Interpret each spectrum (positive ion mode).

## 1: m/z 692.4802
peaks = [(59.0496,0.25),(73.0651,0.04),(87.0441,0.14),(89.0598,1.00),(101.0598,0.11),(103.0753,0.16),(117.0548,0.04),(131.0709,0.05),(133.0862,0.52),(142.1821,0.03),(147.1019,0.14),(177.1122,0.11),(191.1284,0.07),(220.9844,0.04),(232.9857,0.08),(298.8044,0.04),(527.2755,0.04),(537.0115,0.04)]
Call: Tentative composition C32H70NO14+. Class: Organooxygen compounds. (p = 0.67). RT = 217 s.
Possible structures for C32H66O14 [M+NH4]+ (probability): CC(CO)OCC(C)OCC(C)OCC(C)OCC(C)OCC(C)OCCOCCOCCOCCOCCOCCOCCO (in silico): 0.10 | other: 0.90

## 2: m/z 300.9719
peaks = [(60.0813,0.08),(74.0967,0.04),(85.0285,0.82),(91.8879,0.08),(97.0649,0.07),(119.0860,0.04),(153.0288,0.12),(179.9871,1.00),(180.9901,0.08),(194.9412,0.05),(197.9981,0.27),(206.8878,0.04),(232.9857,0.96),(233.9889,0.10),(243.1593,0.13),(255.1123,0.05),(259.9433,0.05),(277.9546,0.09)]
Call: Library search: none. No formula scored well. Small ions: 97.0649 C6H9O+, 85.0285 C4H5O2+, 60.0813 C3H10N+. RT = 220 s

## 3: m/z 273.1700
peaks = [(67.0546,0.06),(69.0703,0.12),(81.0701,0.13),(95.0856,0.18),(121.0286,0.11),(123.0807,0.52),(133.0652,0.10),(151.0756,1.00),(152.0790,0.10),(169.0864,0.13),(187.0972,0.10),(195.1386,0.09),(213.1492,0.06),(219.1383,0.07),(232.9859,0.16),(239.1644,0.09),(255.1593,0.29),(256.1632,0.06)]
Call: Ion C14H25O5+, likely [M+H]+ of C14H24O5; structure open. (p = 0.73). RT = 224 s

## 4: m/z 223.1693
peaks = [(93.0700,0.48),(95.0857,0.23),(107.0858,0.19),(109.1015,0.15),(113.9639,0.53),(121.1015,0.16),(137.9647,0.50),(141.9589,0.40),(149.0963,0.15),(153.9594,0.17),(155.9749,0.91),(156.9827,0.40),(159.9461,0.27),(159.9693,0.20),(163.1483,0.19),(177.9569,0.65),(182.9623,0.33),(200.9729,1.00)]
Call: Tentative composition C14H23O2+. Some main peaks are unassigned, so the spectrum may be mixed. RT = 220 s

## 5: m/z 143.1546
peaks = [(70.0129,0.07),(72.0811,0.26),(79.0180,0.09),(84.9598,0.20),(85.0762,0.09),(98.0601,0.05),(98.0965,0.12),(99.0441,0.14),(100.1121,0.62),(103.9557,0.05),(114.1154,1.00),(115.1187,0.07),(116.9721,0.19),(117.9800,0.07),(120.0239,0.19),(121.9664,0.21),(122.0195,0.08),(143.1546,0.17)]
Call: Ion C8H19N2+, likely [M+H]+ of C8H18N2; structure open. (p = 0.85). RT = 220 s

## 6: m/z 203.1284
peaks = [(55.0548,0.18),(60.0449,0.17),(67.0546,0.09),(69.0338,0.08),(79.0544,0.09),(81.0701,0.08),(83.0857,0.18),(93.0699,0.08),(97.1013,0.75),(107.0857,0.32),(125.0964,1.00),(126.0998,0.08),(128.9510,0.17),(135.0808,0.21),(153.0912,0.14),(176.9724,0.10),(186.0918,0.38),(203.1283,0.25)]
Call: Tentatively Sebacic acid, O=C(O)CCCCCCCCC(=O)O or a related isomer (C10H18O4, [M+H]+). (p = 0.68). RT = 222 s.
Possible structures for C10H18O4 [M+H]+ (probability): COC(=O)CCCCCCCC(=O)O: 0.30 | Sebacic acid, O=C(O)CCCCCCCCC(=O)O: 0.15 | other: 0.55

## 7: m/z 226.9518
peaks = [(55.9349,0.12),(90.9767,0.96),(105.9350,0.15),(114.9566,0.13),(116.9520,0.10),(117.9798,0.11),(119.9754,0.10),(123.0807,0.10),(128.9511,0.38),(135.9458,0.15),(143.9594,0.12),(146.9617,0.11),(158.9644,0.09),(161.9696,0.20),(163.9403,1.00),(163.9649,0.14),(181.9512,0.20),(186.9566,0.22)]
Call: Reads as inorganic or metal-containing ion. (p = 0.80). RT = 211 s

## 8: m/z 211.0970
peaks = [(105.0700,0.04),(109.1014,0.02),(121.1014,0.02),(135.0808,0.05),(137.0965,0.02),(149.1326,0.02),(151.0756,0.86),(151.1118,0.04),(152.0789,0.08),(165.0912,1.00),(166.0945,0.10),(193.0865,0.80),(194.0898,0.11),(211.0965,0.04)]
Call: Tentatively 3-(3,5-dimethoxyphenyl)propanoic acid, COc1cc(CCC(=O)O)cc(OC)c1 or a related isomer (C11H14O4, [M+H]+). Class: Phenylpropanoic acids. (p = 0.51). RT = 213 s.
Possible structures for C11H14O4 [M+H]+ (probability): 3-(3,5-dimethoxyphenyl)propanoic acid, COc1cc(CCC(=O)O)cc(OC)c1: 0.38 | other: 0.62

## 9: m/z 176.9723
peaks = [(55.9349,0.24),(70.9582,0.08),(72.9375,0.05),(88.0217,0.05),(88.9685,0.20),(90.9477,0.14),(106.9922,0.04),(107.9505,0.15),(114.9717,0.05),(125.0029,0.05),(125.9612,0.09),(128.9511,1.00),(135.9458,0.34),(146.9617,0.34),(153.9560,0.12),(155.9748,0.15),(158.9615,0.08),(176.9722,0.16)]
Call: Reads as inorganic or metal-containing ion. (p = 0.80). RT = 226 s

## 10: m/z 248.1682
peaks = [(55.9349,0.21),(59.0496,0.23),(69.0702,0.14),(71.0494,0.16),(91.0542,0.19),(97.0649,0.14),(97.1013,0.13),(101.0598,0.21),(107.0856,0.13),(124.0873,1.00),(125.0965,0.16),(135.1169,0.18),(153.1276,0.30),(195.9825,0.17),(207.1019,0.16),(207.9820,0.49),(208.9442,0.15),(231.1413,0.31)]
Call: Ion formula C12H26NO2S+; adduct and structure open. This scan alone may not settle the call. (p = 0.91). RT = 217 s

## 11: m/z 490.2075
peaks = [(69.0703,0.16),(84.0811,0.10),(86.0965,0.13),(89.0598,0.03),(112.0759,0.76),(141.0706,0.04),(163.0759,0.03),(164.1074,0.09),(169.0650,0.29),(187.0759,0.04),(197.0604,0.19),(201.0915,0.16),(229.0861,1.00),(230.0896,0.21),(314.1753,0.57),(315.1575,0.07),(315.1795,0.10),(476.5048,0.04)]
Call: Ion C25H32NO9+, likely [M+H]+ of C25H31NO9; structure open. Class: Organooxygen compounds. (p = 0.89). RT = 221 s.
Possible structures for C25H31NO9 [M+H]+ (probability): COc1cc(C=CC=CC=CC(=O)N2CCCCC2)ccc1OC1OC(C(=O)O)C(O)C(O)C1O (in silico): 0.15 | other: 0.85

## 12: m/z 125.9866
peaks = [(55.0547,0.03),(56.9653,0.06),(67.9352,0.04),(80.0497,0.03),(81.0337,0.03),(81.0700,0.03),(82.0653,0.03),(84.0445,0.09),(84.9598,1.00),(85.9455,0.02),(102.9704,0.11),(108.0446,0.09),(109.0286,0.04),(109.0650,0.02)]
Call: Reads as calcium adduct ion (CaC3H4NO2+). (p = 0.65). RT = 222 s

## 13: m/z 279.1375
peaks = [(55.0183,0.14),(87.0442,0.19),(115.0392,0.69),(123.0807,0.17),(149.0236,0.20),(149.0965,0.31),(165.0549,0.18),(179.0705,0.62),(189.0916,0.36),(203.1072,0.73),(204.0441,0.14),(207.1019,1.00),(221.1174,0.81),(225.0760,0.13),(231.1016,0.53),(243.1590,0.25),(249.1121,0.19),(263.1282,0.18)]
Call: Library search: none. No formula scored well. Small ions: 149.0965 C10H13O+, 115.0392 C5H7O3+, 87.0442 C4H7O2+. RT = 218 s

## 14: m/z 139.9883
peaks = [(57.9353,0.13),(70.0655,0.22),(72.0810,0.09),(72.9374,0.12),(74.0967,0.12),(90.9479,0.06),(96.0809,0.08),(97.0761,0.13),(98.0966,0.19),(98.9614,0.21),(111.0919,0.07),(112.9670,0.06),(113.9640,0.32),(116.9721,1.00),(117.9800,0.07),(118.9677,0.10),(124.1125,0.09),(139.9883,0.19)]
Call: Reads as inorganic or metal-containing ion. (p = 0.80). RT = 226 s

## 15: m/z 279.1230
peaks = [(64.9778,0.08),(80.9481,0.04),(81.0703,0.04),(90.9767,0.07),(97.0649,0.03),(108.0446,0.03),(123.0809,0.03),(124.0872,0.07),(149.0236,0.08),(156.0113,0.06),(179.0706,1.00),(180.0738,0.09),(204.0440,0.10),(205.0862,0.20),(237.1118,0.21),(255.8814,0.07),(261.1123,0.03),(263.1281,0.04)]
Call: Ion C15H19O5+, likely [M+H]+ of C15H18O5; structure open. (p = 0.77). RT = 228 s

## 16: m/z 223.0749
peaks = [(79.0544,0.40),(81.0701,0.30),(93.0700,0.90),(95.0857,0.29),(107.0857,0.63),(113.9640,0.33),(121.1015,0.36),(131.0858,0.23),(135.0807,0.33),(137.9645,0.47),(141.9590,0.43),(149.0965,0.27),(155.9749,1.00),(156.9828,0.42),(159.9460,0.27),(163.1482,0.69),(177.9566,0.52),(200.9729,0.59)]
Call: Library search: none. No formula scored well. Small ions: 135.0807 C9H11O+, 93.0700 C7H9+, 79.0544 C6H7+. RT = 219 s

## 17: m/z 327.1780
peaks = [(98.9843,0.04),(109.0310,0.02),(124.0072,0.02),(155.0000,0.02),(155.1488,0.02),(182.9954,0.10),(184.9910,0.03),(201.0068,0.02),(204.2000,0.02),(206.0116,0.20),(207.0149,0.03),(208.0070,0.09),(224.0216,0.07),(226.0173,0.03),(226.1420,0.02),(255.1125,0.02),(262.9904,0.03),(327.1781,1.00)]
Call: Tentative composition C15H28NaO6+. This scan alone may not settle the call. RT = 214 s

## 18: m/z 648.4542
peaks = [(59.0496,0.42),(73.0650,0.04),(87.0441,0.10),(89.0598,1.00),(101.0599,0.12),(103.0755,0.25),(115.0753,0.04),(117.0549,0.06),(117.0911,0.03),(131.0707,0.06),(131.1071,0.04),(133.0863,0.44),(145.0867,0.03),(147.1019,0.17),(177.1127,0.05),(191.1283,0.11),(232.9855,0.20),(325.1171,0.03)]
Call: Ion C30H66NO13+, likely [M+NH4]+ of C30H62O13; structure open. Class: Organooxygen compounds. (p = 0.85). RT = 215 s

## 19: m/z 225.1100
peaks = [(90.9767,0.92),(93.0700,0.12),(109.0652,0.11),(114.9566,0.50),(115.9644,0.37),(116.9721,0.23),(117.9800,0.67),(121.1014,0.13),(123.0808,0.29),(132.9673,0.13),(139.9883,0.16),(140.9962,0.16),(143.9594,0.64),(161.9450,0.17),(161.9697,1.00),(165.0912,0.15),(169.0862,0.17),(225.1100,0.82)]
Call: Ion formula C10H18NaO4+; adduct and structure open. Another ion of the same compound would help confirm this. Some main peaks are unassigned, so the spectrum may be mixed. RT = 221 s

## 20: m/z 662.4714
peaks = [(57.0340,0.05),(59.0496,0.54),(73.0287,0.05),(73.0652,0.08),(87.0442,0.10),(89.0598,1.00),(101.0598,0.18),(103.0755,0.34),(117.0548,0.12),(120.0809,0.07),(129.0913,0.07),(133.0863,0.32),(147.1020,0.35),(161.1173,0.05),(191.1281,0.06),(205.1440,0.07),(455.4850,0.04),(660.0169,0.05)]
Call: Tentative composition C31H68NO13+. Class: Organooxygen compounds. (p = 0.81). RT = 225 s.
Possible structures for C31H64O13 [M+NH4]+ (probability): CCCCCCOCCOCCOCCOCCOCCOCCOCCOCCOCCOCCOCCOCCOC: 0.49 | other: 0.51

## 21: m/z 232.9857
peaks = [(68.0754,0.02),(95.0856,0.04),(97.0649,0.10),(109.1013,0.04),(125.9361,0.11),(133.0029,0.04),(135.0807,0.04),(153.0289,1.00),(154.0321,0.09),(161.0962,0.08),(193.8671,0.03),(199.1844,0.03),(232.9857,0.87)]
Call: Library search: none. No formula scored well. Precursor loses SO3 to 153.0289. RT = 213 s

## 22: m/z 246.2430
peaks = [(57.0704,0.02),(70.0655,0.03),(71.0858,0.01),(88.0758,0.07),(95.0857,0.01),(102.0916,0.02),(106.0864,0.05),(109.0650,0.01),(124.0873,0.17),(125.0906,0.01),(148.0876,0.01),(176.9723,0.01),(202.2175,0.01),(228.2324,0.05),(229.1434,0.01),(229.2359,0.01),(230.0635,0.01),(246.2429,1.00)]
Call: Ion formula C14H32NO2+; adduct and structure open. Class: Fatty Acyls. (p = 1.00). RT = 224 s

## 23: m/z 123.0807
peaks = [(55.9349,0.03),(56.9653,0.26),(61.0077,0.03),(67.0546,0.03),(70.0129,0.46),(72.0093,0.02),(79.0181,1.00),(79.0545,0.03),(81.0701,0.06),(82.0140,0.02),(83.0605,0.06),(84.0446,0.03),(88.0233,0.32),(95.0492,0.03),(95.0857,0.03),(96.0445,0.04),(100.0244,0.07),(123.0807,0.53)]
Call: Ion C8H11O+, likely [M+H]+ of C8H10O; structure open. RT = 224 s

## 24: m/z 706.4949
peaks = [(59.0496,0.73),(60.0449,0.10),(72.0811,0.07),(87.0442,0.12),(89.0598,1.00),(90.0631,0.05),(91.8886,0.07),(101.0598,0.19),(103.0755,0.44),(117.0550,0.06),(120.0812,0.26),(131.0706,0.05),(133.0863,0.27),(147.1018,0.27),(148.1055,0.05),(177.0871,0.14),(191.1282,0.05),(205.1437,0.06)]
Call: Tentative composition C33H72NO14+. (p = 0.53). RT = 225 s

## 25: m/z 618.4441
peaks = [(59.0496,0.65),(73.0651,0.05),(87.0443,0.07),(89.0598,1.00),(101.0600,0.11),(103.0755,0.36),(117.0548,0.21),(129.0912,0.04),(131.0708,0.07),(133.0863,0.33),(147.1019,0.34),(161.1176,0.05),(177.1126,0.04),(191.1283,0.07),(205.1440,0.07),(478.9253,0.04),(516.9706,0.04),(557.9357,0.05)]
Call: Ion C29H64NO12+, likely [M+NH4]+ of C29H60O12; structure open. Class: Organooxygen compounds. (p = 0.83). RT = 225 s.
Possible structures for C29H60O12 [M+NH4]+ (probability): CCCCCCOCCOCCOCCOCCOCCOCCOCCOCCOCCOCCOCCOC: 0.44 | other: 0.56

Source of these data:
Organism: Homo sapiens
Mass spectrometer: Q Exactive
Study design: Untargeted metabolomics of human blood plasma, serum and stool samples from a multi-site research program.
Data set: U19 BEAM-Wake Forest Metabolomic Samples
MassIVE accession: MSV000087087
